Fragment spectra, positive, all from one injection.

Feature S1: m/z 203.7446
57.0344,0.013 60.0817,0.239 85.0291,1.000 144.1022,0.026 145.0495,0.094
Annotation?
No annotation. RT 1.2 min.

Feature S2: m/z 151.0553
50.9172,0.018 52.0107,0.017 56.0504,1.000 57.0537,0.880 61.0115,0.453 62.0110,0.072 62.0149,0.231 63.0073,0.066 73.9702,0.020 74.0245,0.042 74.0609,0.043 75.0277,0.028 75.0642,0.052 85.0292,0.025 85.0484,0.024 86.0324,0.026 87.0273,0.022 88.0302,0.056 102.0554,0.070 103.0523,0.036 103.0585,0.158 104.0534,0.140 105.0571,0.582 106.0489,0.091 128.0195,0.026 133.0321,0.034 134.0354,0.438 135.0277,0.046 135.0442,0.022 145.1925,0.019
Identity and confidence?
Unknown. RT 1.2 min.

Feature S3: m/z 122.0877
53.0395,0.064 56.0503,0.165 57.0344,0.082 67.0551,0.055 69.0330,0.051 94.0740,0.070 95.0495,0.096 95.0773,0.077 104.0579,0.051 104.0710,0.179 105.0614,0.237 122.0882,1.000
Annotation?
Neutral losses: NH3 to 105.0614, HCN to 95.0773. RT 3.6 min.

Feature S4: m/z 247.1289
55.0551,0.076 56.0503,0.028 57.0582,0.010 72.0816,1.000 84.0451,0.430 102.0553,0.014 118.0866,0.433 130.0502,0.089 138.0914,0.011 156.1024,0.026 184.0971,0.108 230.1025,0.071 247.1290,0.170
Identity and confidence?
[M+H]+ of C10H18N2O5, probably gamma-glutamylvaline, CC(C)C(NC(=O)CCC(N)C(=O)O)C(=O)O. (p = 0.71). RT 3.7 min.
Peaks: 55.0551 C4H7+ | 72.0816 C4H10N+ valine immonium | 84.0451 C4H6NO+ | 118.0866 C5H12NO2+ from *NC(C(=O)O)C(C)C | 130.0502 C5H8NO3+ from *C(=O)CCC(N)C(=O)O | 184.0971 C9H14NO3+ loss of CH5NO2 | 230.1025 C10H16NO5+ loss of NH3 | 247.1290 C10H19N2O5+ (precursor)
Structure candidates for C10H18N2O5 [M+H]+, most likely first: gamma-glutamylvaline, CC(C)C(NC(=O)CCC(N)C(=O)O)C(=O)O 0.71 | 2-amino-5-[[(1S)-1-carboxybutyl]amino]-5-oxopentanoic acid, CCCC(NC(=O)CCC(N)C(=O)O)C(=O)O 0.04 | something else 0.25

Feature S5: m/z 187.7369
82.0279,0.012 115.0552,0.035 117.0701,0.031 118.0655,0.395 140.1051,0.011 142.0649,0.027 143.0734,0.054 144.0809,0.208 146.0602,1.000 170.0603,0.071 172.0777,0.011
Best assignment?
Not annotated. RT 4.6 min.

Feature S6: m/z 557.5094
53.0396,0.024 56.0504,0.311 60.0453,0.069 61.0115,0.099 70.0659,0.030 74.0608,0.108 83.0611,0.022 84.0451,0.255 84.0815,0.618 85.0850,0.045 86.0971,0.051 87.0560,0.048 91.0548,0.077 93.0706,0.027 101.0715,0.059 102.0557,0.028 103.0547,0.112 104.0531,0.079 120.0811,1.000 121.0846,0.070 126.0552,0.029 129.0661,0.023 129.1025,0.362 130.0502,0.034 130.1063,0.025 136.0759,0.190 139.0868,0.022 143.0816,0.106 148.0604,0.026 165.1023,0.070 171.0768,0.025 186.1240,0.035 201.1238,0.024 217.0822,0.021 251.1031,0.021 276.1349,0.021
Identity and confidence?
Unknown. RT 4.7 min.

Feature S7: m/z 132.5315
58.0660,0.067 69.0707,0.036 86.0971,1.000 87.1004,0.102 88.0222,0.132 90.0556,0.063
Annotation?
Unknown. RT 5.2 min.

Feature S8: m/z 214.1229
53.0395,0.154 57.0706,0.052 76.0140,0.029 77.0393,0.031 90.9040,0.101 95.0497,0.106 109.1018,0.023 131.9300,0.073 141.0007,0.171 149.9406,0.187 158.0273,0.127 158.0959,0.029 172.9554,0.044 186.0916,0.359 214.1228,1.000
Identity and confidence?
Composition C14H16NO+; not identified further. RT 5.4 min.

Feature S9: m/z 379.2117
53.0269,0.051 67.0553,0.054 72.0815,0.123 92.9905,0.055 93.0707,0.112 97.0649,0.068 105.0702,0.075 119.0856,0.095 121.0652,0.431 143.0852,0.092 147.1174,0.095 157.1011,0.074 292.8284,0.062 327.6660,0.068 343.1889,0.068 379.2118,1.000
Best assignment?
Best ion formula, uncertain: C21H31O6+. (p = 0.56). RT 5.4 min.
Peaks: 67.0553 C5H7+ | 93.0707 C7H9+ | 97.0649 C6H9O+ | 105.0702 C8H9+ | 119.0856 C9H11+ | 121.0652 C8H9O+ | 147.1174 C11H15+ | 157.1011 C12H13+ | 379.2118 C21H31O6+ (precursor)
Structure candidates for C21H30O6 [M+H]+, most likely first: CC12CCC(=O)C=C1CCC1C2C(O)CC23COC(O)(CO)C2(O)CCC13 0.18 | CC12CCC(=O)C=C1CCC1C2C(O)CC2(C)C1CC(O)C2(O)C(=O)CO 0.09 | CC12CCC(=O)C=C1CCC1C2C(O)CC2(C)C1CCC2(O)C(O)C(=O)O 0.04 | something else 0.69

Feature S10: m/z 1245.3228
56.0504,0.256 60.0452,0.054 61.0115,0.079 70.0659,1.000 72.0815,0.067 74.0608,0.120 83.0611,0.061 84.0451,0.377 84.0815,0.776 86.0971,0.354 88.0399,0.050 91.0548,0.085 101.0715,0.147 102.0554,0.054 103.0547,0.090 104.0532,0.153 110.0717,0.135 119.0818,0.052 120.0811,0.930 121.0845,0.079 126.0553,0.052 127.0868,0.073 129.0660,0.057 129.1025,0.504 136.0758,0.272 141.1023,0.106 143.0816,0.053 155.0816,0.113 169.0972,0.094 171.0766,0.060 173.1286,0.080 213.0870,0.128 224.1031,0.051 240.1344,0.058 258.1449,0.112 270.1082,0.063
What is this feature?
Unknown. RT 5.9 min.

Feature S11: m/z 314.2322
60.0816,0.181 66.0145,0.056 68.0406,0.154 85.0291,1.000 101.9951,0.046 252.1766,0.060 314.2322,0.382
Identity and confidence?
Best ion formula, uncertain: C17H32NO4+. Class: Fatty Acyls. (p = 0.83). RT 6.0 min.
Peaks: 60.0816 C3H10N+ | 85.0291 C4H5O2+ | 314.2322 C17H32NO4+ (precursor)

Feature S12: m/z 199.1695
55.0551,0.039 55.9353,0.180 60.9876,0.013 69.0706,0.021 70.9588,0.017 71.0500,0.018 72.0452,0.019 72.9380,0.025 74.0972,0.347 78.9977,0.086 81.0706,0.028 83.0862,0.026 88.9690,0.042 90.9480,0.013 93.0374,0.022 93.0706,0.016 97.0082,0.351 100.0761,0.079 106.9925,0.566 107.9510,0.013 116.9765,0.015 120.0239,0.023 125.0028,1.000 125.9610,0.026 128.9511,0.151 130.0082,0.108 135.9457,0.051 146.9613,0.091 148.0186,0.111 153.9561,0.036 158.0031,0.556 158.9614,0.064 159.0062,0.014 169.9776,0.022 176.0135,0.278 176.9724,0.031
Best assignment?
Best ion formula, uncertain: C12H23O2+. This spectrum alone may not be enough to confirm it. Some main peaks are unassigned, so the spectrum may be mixed. RT 7.4 min.

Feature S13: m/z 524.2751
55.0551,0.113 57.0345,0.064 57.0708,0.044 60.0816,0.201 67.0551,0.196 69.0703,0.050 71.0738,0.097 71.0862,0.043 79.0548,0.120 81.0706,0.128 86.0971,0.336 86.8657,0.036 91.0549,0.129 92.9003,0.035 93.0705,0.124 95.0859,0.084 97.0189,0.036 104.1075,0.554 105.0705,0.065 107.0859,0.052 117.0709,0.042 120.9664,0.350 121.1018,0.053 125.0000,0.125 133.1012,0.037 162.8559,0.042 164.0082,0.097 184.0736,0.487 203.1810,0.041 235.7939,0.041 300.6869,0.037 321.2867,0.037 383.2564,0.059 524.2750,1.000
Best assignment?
Neutral losses: C2H8NO4P to 383.2564. RT 9.7 min.

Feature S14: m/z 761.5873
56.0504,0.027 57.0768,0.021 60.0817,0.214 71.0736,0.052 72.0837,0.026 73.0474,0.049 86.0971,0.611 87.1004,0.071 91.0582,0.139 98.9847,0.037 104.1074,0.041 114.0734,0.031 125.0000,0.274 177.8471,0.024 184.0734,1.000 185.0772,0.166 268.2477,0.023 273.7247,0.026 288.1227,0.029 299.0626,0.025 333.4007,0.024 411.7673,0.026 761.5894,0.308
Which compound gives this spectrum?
Composition C42H83NO8P+; not identified further. The selected precursor is its M+1 isotope peak. (p = 0.93). RT 14.7 min.

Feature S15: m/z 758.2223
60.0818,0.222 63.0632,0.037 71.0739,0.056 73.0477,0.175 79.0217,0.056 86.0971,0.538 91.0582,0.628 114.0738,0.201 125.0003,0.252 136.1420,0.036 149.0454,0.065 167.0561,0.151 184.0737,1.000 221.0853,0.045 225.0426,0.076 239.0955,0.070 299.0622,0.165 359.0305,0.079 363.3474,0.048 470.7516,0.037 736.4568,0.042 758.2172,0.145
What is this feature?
Reads as siloxane background ion. A better scan would help confirm this. (p = 0.93). RT 15.3 min.

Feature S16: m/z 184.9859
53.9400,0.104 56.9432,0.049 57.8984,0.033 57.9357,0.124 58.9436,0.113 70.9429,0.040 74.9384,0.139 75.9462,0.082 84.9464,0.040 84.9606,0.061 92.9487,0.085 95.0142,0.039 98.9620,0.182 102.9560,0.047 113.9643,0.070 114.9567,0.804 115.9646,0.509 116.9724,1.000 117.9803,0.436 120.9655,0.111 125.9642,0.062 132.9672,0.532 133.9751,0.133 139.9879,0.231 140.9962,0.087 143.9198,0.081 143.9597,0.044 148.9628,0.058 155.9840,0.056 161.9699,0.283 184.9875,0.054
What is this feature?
Reads as inorganic or metal-containing ion. (p = 0.80). RT 15.8 min.

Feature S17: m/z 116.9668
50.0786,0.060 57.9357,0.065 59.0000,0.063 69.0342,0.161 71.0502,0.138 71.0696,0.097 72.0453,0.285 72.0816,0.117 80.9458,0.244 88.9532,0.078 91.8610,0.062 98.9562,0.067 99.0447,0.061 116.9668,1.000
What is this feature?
Neutral losses: H2O to 98.9562, 2 H2O to 80.9458. RT 18.0 min.

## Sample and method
Source: Mus musculus
Mass spectrometer: Q Exactive
Preparation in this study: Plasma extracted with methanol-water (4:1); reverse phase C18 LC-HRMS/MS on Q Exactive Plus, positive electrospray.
Strain: C57Bl/6j
Treatment: antibiotics
Health: healthy
Extract: methanol-water (4:1)
Method: C18 positive, Q Exactive Plus
Material: blood plasma
Project: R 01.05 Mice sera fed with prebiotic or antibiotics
